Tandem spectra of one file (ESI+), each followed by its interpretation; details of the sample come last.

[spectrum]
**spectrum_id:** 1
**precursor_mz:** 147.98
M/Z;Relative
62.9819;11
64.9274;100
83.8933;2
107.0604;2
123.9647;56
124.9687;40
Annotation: Likely inorganic or metal-containing ion. Confidence 0.80. RT = 303 s

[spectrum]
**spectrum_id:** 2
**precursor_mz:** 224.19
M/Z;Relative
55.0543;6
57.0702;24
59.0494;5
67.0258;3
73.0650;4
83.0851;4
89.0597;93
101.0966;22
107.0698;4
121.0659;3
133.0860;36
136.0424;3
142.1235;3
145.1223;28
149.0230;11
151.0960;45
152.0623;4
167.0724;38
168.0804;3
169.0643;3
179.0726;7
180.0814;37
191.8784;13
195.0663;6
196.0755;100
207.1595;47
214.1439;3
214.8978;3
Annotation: No formula scored well. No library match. RT = 304 s

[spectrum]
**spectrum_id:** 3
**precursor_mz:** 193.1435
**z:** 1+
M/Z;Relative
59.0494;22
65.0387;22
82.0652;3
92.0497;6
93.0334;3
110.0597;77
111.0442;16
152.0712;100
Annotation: Fragments with one fitting formula: 92.0497 C6H6N+, 59.0494 C3H7O+. No formula scored well. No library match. RT = 306 s

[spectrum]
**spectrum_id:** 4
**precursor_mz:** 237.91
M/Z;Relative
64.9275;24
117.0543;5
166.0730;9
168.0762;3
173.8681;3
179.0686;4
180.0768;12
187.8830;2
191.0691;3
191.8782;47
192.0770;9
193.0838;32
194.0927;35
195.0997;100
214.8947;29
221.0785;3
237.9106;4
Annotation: Likely inorganic or metal-containing ion. A better scan would help confirm this. Confidence 0.78. RT = 307 s

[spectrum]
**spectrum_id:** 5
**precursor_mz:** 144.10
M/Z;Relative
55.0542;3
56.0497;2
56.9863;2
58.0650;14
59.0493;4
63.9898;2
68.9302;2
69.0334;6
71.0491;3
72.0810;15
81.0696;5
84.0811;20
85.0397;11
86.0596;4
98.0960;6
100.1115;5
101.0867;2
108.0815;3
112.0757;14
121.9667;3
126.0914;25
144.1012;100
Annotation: Fragments with one fitting formula: 126.0914 C7H12NO+, 112.0757 C6H10NO+, 98.0960 C6H12N+, 86.0596 C4H8NO+, 85.0397 C3H5N2O+, 81.0696 C6H9+, 72.0810 C4H10N+, 71.0491 C4H7O+, 69.0334 C4H5O+, 58.0650 C3H8N+, 55.0542 C4H7+. No formula scored well. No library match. RT = 307 s

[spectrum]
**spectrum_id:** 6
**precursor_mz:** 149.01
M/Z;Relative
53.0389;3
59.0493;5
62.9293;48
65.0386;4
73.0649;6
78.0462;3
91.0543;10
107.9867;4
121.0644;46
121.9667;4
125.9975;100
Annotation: No formula scored well. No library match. RT = 307 s

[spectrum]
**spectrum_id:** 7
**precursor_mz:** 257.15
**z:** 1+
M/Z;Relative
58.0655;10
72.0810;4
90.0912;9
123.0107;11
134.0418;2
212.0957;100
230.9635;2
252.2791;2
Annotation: Fragments with one fitting formula: 90.0912 C4H12NO+, 58.0655 C3H8N+. No formula scored well. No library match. RT = 309 s

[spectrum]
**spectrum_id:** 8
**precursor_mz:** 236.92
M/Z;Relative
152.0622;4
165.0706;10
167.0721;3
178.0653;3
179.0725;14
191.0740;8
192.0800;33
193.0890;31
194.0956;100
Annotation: Likely inorganic or metal-containing ion. A better scan would help confirm this. Confidence 0.78. RT = 309 s

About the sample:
Source: Homo sapiens
Instrument: Q Exactive
Study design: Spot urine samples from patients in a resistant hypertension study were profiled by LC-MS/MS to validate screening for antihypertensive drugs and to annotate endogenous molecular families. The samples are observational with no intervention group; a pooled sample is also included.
Sample metadata: extract: chloroform/methanol/water (1:3:1); smoking: ExSmoker; method: pHILIC, Q Exactive, positive mode MS/MS; material: urine; clinical group: resistant hypertension patients
Study: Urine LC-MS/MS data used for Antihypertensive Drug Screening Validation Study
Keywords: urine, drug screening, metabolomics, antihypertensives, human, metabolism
